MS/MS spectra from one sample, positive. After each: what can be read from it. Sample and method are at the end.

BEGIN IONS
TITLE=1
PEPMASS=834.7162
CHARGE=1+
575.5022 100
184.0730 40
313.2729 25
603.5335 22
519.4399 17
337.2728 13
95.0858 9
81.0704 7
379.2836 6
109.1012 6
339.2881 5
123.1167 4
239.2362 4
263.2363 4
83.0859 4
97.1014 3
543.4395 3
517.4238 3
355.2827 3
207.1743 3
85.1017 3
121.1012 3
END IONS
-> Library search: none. No formula scored well. Fragments with one fitting formula: 109.1012 C8H13+, 95.0858 C7H11+, 81.0704 C6H9+. Observed at 14.6 min. CE 25.

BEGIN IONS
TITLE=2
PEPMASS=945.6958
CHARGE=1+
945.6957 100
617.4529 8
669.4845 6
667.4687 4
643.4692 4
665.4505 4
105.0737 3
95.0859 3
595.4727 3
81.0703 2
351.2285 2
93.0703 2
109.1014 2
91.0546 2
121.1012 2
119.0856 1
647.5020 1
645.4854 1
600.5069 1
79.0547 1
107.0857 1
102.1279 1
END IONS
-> Ion formula probably C61H94NaO6+. Observed at 14.6 min. CE 25.
Annotated peaks: 79.0547 = C6H7+; 81.0703 = C6H9+; 91.0546 = C7H7+; 93.0703 = C7H9+; 95.0859 = C7H11+; 107.0857 = C8H11+; 109.1014 = C8H13+; 119.0856 = C9H11+; 121.1012 = C9H13+; 351.2285 = C22H32NaO2+; 617.4529 = C39H62NaO4+; 643.4692 = C41H64NaO4+; 645.4854 = C41H66NaO4+; 667.4687 = C43H64NaO4+; 669.4845 = C43H66NaO4+; 945.6957 = precursor

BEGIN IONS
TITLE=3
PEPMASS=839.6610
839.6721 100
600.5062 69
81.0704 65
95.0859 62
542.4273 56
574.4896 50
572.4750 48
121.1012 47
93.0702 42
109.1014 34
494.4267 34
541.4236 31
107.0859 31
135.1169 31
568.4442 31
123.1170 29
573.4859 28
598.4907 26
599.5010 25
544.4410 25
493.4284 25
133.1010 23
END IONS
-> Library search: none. No formula scored well. Fragments with one fitting formula: 135.1169 C10H15+, 133.1010 C10H13+, 123.1170 C9H15+, 121.1012 C9H13+, 109.1014 C8H13+, 107.0859 C8H11+, 95.0859 C7H11+, 93.0702 C7H9+, 81.0704 C6H9+. The spectrum may be mixed. Observed at 14.6 min. CE 25.

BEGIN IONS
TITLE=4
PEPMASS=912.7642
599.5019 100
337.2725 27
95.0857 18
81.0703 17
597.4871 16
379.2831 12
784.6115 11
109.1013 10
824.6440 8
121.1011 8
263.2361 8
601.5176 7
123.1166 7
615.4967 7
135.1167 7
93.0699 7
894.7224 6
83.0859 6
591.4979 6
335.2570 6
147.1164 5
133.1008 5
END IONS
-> Ion formula probably C57H102NO7+. Observed at 14.6 min. CE 25.
Annotated peaks: 81.0703 = C6H9+; 83.0859 = C6H11+; 93.0699 = C7H9+; 95.0857 = C7H11+; 109.1013 = C8H13+; 121.1011 = C9H13+; 123.1166 = C9H15+; 133.1008 = C10H13+; 135.1167 = C10H15+; 147.1164 = C11H15+; 591.4979 = C37H67O5+; 597.4871 = C39H65O4+; 599.5019 = C39H67O4+; 601.5176 = C39H69O4+; 615.4967 = C39H67O5+; 784.6115 = C48H82NO7+

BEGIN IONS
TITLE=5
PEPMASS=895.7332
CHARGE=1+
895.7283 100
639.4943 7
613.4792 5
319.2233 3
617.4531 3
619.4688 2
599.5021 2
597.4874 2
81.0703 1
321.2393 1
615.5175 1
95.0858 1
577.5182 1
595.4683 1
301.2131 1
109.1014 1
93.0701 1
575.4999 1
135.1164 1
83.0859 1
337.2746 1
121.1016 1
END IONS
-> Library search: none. No formula scored well. Fragments with one fitting formula: 135.1164 C10H15+, 121.1016 C9H13+, 109.1014 C8H13+, 95.0858 C7H11+, 93.0701 C7H9+, 83.0859 C6H11+, 81.0703 C6H9+. Observed at 14.6 min. CE 25.

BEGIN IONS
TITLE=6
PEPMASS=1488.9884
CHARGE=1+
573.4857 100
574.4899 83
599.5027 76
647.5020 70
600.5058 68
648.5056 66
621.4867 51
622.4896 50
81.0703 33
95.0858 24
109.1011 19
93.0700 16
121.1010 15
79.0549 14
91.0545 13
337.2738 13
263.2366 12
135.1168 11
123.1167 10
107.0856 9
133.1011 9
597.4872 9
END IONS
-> Ion formula probably C83H144NO17P2+. Much of the strong signal is not assigned to this ion. Observed at 14.6 min. CE 25.

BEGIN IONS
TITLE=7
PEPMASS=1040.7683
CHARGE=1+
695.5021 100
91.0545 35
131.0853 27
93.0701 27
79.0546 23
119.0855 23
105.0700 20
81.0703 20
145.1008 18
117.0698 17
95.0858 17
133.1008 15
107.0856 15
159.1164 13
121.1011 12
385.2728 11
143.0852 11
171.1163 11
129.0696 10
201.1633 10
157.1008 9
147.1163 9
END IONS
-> Ion formula probably C69H102NO6+. Observed at 14.7 min. CE 25.
Annotated peaks: 79.0546 = C6H7+; 81.0703 = C6H9+; 91.0545 = C7H7+; 93.0701 = C7H9+; 95.0858 = C7H11+; 105.0700 = C8H9+; 107.0856 = C8H11+; 117.0698 = C9H9+; 119.0855 = C9H11+; 121.1011 = C9H13+; 129.0696 = C10H9+; 131.0853 = C10H11+; 133.1008 = C10H13+; 143.0852 = C11H11+; 145.1008 = C11H13+; 147.1163 = C11H15+; 157.1008 = C12H13+; 159.1164 = C12H15+; 171.1163 = C13H15+; 201.1633 = C15H21+; 385.2728 = C25H37O3+; 695.5021 = C47H67O4+

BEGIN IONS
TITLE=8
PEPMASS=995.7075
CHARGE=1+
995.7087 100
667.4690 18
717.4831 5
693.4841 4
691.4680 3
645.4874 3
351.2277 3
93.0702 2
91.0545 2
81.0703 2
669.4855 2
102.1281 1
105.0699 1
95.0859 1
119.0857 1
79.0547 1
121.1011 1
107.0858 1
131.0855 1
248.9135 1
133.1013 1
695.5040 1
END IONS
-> Ion formula probably C65H96NaO6+. Observed at 14.7 min. CE 25.
Annotated peaks: 79.0547 = C6H7+; 81.0703 = C6H9+; 91.0545 = C7H7+; 93.0702 = C7H9+; 95.0859 = C7H11+; 105.0699 = C8H9+; 107.0858 = C8H11+; 119.0857 = C9H11+; 121.1011 = C9H13+; 131.0855 = C10H11+; 133.1013 = C10H13+; 667.4690 = C43H64NaO4+; 669.4855 = C43H66NaO4+; 691.4680 = C45H64NaO4+; 693.4841 = C45H66NaO4+; 995.7087 = precursor

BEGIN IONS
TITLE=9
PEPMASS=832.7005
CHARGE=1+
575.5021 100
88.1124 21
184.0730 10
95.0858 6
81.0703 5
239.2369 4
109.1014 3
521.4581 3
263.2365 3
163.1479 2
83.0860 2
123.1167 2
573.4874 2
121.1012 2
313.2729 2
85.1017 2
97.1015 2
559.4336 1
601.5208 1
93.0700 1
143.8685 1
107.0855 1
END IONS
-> Ion formula probably C51H94NO7+. Another ion of the same compound would help confirm this. Confidence 0.60. Observed at 14.7 min. CE 25.
Annotated peaks: 81.0703 = C6H9+; 88.1124 = C5H14N+; 95.0858 = C7H11+; 184.0730 = C9H12O4+•; 575.5021 = C37H67O4+

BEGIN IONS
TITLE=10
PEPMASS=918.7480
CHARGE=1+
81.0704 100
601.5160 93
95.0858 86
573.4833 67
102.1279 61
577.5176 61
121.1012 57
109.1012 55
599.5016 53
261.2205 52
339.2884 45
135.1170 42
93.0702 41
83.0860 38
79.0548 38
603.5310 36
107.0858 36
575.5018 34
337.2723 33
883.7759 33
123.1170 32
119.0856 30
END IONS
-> Ion formula probably C59H100NO6+. A better scan would help confirm this. Confidence 0.82. Observed at 14.7 min. CE 25.
Annotated peaks: 79.0548 = C6H7+; 81.0704 = C6H9+; 83.0860 = C6H11+; 93.0702 = C7H9+; 95.0858 = C7H11+; 107.0858 = C8H11+; 109.1012 = C8H13+; 119.0856 = C9H11+; 121.1012 = C9H13+; 123.1170 = C9H15+; 135.1170 = C10H15+; 575.5018 = C37H67O4+; 577.5176 = C37H69O4+

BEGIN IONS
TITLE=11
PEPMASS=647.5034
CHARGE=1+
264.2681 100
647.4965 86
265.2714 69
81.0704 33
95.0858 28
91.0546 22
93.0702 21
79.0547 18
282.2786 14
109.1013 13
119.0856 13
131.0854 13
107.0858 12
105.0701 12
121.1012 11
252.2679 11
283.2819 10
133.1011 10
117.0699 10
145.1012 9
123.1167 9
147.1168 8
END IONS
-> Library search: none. No formula scored well. Fragments with one fitting formula: 147.1168 C11H15+, 145.1012 C11H13+, 133.1011 C10H13+, 131.0854 C10H11+, 123.1167 C9H15+, 121.1012 C9H13+, 119.0856 C9H11+, 117.0699 C9H9+, 109.1013 C8H13+, 107.0858 C8H11+, 105.0701 C8H9+, 95.0858 C7H11+, 93.0702 C7H9+, 91.0546 C7H7+, 81.0704 C6H9+, 79.0547 C6H7+. Possible markers: 91.0546 (benzyl or tropylium). Observed at 14.7 min. CE 25.

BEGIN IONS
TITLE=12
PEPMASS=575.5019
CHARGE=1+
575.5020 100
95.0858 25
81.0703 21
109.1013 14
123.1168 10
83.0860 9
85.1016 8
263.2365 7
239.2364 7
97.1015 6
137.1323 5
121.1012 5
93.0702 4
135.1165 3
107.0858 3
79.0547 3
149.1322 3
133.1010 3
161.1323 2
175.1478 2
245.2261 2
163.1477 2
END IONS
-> Ion formula probably C37H67O4+. The call may need more than this one scan. Confidence 0.67. Observed at 14.7 min. CE 25.
Annotated peaks: 79.0547 = C6H7+; 81.0703 = C6H9+; 83.0860 = C6H11+; 85.1016 = C6H13+; 93.0702 = C7H9+; 95.0858 = C7H11+; 97.1015 = C7H13+; 107.0858 = C8H11+; 109.1013 = C8H13+; 121.1012 = C9H13+; 123.1168 = C9H15+; 133.1010 = C10H13+; 135.1165 = C10H15+; 137.1323 = C10H17+; 149.1322 = C11H17+; 161.1323 = C12H17+; 163.1477 = C12H19+; 175.1478 = C13H19+; 239.2364 = C16H31O+; 245.2261 = C18H29+; 263.2365 = C18H31O+; 575.5020 = precursor

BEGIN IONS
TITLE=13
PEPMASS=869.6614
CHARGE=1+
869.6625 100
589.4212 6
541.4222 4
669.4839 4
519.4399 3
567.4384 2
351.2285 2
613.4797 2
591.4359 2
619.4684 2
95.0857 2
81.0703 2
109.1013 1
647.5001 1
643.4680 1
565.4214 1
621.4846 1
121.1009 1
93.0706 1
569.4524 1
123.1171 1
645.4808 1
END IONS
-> Ion formula probably C55H90NaO6+. Observed at 14.7 min. CE 25.
Annotated peaks: 81.0703 = C6H9+; 93.0706 = C7H9+; 95.0857 = C7H11+; 109.1013 = C8H13+; 121.1009 = C9H13+; 123.1171 = C9H15+; 351.2285 = C22H32NaO2+; 541.4222 = C33H58NaO4+; 565.4214 = C35H58NaO4+; 567.4384 = C35H60NaO4+; 589.4212 = C37H58NaO4+; 613.4797 = C37H66NaO5+; 619.4684 = C39H64NaO4+; 621.4846 = C39H66NaO4+; 643.4680 = C41H64NaO4+; 647.5001 = C41H68NaO4+; 669.4839 = C43H66NaO4+; 869.6625 = precursor

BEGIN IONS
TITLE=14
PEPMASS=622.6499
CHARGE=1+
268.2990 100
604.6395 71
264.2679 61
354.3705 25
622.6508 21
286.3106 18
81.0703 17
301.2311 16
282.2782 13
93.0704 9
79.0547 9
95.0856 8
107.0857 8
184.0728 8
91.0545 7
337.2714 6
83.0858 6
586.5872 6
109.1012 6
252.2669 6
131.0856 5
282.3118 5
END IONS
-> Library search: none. No formula scored well. Fragments with one fitting formula: 131.0856 C10H11+, 109.1012 C8H13+, 107.0857 C8H11+, 95.0856 C7H11+, 93.0704 C7H9+, 91.0545 C7H7+, 83.0858 C6H11+, 81.0703 C6H9+, 79.0547 C6H7+. Observed at 14.7 min. CE 25.

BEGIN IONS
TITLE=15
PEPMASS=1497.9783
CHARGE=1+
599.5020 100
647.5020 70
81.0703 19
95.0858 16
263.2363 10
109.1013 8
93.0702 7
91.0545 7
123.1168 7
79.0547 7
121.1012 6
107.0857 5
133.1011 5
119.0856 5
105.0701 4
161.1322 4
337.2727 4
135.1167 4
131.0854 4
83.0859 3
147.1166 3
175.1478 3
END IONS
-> Ion formula C85H143O17P2+; adduct and structure open. Much of the strong signal is not assigned to this ion. Observed at 14.7 min. CE 25.

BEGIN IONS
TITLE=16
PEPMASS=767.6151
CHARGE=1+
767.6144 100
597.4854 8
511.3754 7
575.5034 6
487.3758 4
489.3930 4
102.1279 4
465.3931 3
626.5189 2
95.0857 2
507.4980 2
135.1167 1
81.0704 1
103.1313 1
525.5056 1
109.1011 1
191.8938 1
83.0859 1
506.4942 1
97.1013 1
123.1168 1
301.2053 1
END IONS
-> Ion C47H84NaO6+, likely [M+Na]+ of C47H84O6; structure open. A better scan would help confirm this. Confidence 0.78. Observed at 14.7 min. CE 25.
Annotated peaks: 81.0704 = C6H9+; 83.0859 = C6H11+; 95.0857 = C7H11+; 97.1013 = C7H13+; 109.1011 = C8H13+; 123.1168 = C9H15+; 135.1167 = C10H15+; 487.3758 = C29H52NaO4+; 511.3754 = C31H52NaO4+; 525.5056 = C37H65O+; 597.4854 = C37H66NaO4+; 767.6144 = precursor

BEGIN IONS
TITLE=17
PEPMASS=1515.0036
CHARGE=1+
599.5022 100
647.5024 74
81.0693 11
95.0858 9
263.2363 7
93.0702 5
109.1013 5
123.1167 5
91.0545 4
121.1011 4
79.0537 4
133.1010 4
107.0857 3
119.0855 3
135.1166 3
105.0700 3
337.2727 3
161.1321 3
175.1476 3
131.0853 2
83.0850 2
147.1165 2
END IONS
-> Ion formula probably C85H146NO17P2+. Much of the strong signal is not assigned to this ion. Observed at 14.7 min. CE 25.

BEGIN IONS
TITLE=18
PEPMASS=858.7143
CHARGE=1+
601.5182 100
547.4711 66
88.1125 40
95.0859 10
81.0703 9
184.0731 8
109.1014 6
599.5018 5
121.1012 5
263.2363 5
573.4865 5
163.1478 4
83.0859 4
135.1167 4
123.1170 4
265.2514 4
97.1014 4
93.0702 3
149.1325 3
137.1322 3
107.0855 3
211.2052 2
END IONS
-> Ion formula probably C53H96NO7+. Confidence 0.58. Observed at 14.8 min. CE 25.
Annotated peaks: 81.0703 = C6H9+; 83.0859 = C6H11+; 95.0859 = C7H11+; 109.1014 = C8H13+; 121.1012 = C9H13+; 123.1170 = C9H15+; 135.1167 = C10H15+; 163.1478 = C12H19+; 263.2363 = C18H31O+; 547.4711 = C35H63O4+; 573.4865 = C37H65O4+; 599.5018 = C39H67O4+; 601.5182 = C39H69O4+

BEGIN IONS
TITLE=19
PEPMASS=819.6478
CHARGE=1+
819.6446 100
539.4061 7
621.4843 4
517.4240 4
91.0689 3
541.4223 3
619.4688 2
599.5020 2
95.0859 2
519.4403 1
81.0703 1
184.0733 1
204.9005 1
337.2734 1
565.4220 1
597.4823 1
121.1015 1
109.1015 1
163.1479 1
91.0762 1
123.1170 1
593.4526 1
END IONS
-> Ion formula probably C51H88NaO6+. Observed at 14.8 min. CE 25.
Annotated peaks: 81.0703 = C6H9+; 91.0762 = C4H11O2+; 95.0859 = C7H11+; 109.1015 = C8H13+; 121.1015 = C9H13+; 123.1170 = C9H15+; 163.1479 = C12H19+; 184.0733 = C9H12O4+•; 539.4061 = C33H56NaO4+; 541.4223 = C33H58NaO4+; 565.4220 = C35H58NaO4+; 593.4526 = C37H62NaO4+; 619.4688 = C39H64NaO4+; 621.4843 = C39H66NaO4+; 819.6446 = precursor

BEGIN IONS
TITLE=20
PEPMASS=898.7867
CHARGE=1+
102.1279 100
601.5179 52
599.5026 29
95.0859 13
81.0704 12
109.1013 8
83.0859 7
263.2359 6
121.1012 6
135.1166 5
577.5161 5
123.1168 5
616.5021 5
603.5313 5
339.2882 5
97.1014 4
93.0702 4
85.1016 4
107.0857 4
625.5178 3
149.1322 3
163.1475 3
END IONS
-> Ion formula probably C57H104NO6+. Confidence 0.80. Observed at 14.8 min. CE 25.
Annotated peaks: 81.0704 = C6H9+; 83.0859 = C6H11+; 95.0859 = C7H11+; 97.1014 = C7H13+; 109.1013 = C8H13+; 121.1012 = C9H13+; 123.1168 = C9H15+; 135.1166 = C10H15+; 599.5026 = C39H67O4+; 601.5179 = C39H69O4+

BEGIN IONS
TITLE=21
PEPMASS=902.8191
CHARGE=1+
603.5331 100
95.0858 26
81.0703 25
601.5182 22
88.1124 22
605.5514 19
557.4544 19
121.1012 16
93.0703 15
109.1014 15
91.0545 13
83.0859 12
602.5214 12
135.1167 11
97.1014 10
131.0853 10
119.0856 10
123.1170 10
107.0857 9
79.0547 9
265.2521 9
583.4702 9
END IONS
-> Ion formula C57H108NO6+; adduct and structure open. A better scan would help confirm this. Confidence 0.96. Observed at 14.8 min. CE 25.
Annotated peaks: 79.0547 = C6H7+; 81.0703 = C6H9+; 83.0859 = C6H11+; 91.0545 = C7H7+; 93.0703 = C7H9+; 95.0858 = C7H11+; 97.1014 = C7H13+; 107.0857 = C8H11+; 109.1014 = C8H13+; 119.0856 = C9H11+; 121.1012 = C9H13+; 123.1170 = C9H15+; 131.0853 = C10H11+; 135.1167 = C10H15+; 265.2521 = C18H33O+; 601.5182 = C39H69O4+; 603.5331 = C39H71O4+; 605.5514 = C39H73O4+

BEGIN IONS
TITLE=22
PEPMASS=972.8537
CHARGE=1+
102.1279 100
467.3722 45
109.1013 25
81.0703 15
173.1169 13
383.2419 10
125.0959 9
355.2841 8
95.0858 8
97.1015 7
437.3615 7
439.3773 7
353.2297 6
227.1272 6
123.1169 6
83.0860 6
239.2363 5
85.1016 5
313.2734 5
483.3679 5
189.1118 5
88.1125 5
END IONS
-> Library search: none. No formula scored well. Fragments with one fitting formula: 123.1169 C9H15+, 109.1013 C8H13+, 102.1279 C6H16N+, 97.1015 C7H13+, 95.0858 C7H11+, 85.1016 C6H13+, 83.0860 C6H11+, 81.0703 C6H9+. Observed at 14.8 min. CE 25.

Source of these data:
MS platform: Thermo Q Exactive Plus Orbitrap
Method: positive mode, reversed phase C18
Run type: pooled QC
Run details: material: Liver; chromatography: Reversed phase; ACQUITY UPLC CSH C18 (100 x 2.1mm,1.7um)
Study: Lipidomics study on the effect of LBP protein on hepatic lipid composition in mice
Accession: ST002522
